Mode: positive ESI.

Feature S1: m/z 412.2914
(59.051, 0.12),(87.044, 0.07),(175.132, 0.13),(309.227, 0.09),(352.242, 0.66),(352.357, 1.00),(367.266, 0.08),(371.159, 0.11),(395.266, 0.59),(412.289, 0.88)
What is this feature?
Precursor loses NH3 to 395.266. Low-mass fragments fit 87.044 C4H7O2+. No formula scored well. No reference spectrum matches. Observed at 11.8 min.

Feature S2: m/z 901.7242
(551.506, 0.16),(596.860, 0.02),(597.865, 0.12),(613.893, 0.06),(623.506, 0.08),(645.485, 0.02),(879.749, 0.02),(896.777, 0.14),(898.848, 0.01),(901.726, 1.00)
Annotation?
Composition C57H98NaO6+; not identified further. Another ion of the same compound would help confirm this. Observed at 10.2 min.

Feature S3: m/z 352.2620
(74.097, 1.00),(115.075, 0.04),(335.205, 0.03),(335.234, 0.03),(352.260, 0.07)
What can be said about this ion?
Low-mass fragments fit 74.097 C4H12N+. Candidate ion formulas, none certain: C19H34N3O3+, score 0.45. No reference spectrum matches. Observed at 10.7 min.

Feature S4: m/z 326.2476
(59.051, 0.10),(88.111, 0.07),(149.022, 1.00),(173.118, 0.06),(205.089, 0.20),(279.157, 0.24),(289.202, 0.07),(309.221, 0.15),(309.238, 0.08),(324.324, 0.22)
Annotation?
Precursor loses NH3 to 309.221. Low-mass fragments fit 88.111 C5H14N+. Candidate ion formulas, none certain: C15H37NO4P+, score 0.16. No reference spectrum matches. Observed at 11.2 min.

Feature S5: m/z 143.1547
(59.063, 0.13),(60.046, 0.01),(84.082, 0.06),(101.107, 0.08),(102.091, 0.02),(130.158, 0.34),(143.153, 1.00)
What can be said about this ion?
Tentative composition C8H19N2+. Another ion of the same compound would help confirm this. Observed at 11.0 min.

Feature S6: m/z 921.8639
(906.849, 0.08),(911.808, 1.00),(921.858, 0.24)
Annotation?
Tentative composition C57H113N2O6+. Another ion of the same compound would help confirm this. Some main peaks are unassigned, so the spectrum may be mixed. Observed at 11.0 min.

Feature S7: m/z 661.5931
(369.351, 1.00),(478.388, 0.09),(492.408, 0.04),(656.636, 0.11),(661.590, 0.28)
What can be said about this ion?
Probably CE 17:0, C44H78O2, as [M+Na]+. Another ion of the same compound would help confirm this. Confidence 0.84. Observed at 11.1 min.

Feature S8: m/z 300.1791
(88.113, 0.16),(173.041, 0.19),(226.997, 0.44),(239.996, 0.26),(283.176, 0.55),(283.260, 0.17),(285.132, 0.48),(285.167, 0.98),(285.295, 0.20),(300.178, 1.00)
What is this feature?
Low-mass fragments fit 88.113 C5H14N+. No formula scored well. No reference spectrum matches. Observed at 11.7 min.

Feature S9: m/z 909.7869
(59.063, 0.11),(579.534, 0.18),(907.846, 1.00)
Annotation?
Tentative composition C57H106NaO6+. Another ion of the same compound would help confirm this. Observed at 10.8 min.

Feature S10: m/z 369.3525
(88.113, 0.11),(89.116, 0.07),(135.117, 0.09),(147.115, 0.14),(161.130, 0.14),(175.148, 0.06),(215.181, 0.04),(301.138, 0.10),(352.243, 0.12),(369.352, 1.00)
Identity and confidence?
Composition C27H45+; not identified further. A better scan would help confirm this. Observed at 11.0 min.

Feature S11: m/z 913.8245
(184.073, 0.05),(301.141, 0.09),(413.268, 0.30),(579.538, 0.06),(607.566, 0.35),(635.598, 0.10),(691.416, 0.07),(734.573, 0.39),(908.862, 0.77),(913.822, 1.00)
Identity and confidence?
Tentative composition C57H110NaO6+. Another ion of the same compound would help confirm this. Observed at 11.2 min.

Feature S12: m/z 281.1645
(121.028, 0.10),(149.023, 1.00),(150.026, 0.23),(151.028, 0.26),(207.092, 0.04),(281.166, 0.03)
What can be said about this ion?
[M+H]+ of C16H22O4; a weak lead is Dibutyl phthalate, CCCCOC(=O)c1ccccc1C(=O)OCCCC or something close to it. What was isolated is the M+2 isotope of that ion. Confidence 0.59. Observed at 11.2 min.

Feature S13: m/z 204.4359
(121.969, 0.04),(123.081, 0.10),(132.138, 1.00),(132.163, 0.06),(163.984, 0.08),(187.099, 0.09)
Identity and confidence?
No formula scored well. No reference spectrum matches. Observed at 11.2 min.

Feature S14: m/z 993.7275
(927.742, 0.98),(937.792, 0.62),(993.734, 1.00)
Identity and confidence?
Tentative composition C63H102KO6+. Observed at 10.3 min.

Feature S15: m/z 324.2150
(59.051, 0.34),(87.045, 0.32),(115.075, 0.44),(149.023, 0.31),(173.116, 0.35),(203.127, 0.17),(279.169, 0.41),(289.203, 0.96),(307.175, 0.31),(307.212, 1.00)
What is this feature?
Low-mass fragments fit 87.045 C4H7O2+. Candidate ion formulas, none certain: C18H30NO4+, score 0.16. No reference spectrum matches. Observed at 11.6 min.

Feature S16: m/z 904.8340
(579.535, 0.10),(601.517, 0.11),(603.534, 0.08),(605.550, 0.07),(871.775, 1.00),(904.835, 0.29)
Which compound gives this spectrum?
Tentative composition C57H110NO6+. Some main peaks are unassigned, so the spectrum may be mixed. Observed at 10.8 min.

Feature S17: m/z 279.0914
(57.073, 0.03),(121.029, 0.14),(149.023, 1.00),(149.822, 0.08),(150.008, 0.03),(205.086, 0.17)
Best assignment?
Candidate ion formulas, none certain: C14H16ClN2O2+, score 0.11. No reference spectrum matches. Observed at 11.3 min.

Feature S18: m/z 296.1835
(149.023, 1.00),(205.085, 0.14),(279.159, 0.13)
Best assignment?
[M+NH4]+ of C16H22O4; probably Dibutyl phthalate, CCCCOC(=O)c1ccccc1C(=O)OCCCC or a near isomer. Likely class: Benzene and substituted derivatives. Confidence 0.90. Observed at 11.2 min.
Peak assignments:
149.023 = C8H5O3+
279.159 = C16H23O4+ (NH3 lost)
Candidates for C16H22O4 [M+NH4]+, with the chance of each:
Dibutyl phthalate, CCCCOC(=O)c1ccccc1C(=O)OCCCC, p=0.45
Diisobutyl phthalate, CC(C)COC(=O)c1ccccc1C(=O)OCC(C)C, p=0.03
something else, p=0.52

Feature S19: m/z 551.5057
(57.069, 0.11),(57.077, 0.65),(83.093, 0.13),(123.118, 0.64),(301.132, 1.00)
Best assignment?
Low-mass fragments fit 123.118 C9H15+, 57.069 C4H9+. No formula scored well. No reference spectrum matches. Observed at 10.5 min.

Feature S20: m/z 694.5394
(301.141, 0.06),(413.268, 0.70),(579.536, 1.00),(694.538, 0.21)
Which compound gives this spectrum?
Composition C37H77NO8P+; not identified further. Observed at 11.4 min.

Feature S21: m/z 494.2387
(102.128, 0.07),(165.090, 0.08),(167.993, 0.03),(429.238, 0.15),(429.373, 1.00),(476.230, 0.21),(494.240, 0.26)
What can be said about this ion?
Precursor loses H2O to 476.230. Low-mass fragments fit 102.128 C6H16N+. No formula scored well. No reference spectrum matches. Observed at 11.3 min.

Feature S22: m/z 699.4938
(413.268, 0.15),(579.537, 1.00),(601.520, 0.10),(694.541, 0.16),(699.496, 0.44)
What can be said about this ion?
Composition C37H73NaO8P+; not identified further. Another ion of the same compound would help confirm this. Observed at 11.4 min.

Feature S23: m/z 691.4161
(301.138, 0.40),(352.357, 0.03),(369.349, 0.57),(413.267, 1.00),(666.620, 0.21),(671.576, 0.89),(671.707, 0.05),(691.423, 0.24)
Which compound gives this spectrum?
Tentative composition C40H60NaO8+. Confidence 0.64. Observed at 10.7 min.
Candidates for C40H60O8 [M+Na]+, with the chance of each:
CCC(C)C(=O)c1c(O)c(CC=C(C)C)c(O)c(C(CCCCC(C)C)c2c(O)c(CC=C(C)C)c(O)c(C(O)C(C)CC)c2O)c1O (in silico), p=0.15
something else, p=0.85

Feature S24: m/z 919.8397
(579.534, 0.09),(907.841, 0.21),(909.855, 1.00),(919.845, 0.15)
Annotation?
Tentative composition C57H111N2O6+. Another ion of the same compound would help confirm this. Some main peaks are unassigned, so the spectrum may be mixed. Observed at 10.8 min.

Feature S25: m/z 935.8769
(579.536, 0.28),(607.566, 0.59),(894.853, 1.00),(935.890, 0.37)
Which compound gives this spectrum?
Tentative composition C58H115N2O6+. Another ion of the same compound would help confirm this. Confidence 0.89. Observed at 11.1 min.
Peak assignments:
579.536 = C37H71O4+
607.566 = C39H75O4+
894.853 = C56H112NO6+ (C2H3N lost)

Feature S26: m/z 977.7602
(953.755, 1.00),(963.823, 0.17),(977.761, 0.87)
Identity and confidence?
Tentative composition C65H101O6+. Observed at 10.3 min.

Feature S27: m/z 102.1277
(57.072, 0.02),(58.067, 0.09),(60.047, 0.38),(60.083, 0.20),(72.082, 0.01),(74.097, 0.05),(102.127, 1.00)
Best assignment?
Tentative composition C6H16N+. Observed at 11.3 min.

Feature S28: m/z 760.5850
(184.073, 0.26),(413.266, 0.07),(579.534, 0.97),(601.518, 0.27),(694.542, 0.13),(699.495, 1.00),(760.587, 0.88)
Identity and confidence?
Tentative composition C42H83NO8P+. Confidence 0.65. Observed at 11.4 min.
Peak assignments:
184.073 = C5H15NO4P+
579.534 = C37H71O4+
601.518 = C39H69O4+
694.542 = C37H77NO8P+ (C5H6 lost)
760.587 = precursor

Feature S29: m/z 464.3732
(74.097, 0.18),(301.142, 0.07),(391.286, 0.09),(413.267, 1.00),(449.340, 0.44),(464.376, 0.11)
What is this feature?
Tentative composition C28H50NO4+. A better scan would help confirm this. Some main peaks are unassigned, so the spectrum may be mixed. Observed at 11.2 min.

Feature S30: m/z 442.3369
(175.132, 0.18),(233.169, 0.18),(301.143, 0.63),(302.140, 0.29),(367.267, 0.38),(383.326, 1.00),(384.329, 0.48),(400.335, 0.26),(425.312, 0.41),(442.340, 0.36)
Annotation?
Composition C21H48NO8+; not identified further. A better scan would help confirm this. Observed at 11.2 min.

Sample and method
Organism or sample type: Mus musculus
Material: retinal tissue
Sex: male
Time: 1 year old
Genotype: ABCA1/ABCG1 double knockout, RPE specific (Tyrosinase Cre)
Method: QTOF positive mode
Title: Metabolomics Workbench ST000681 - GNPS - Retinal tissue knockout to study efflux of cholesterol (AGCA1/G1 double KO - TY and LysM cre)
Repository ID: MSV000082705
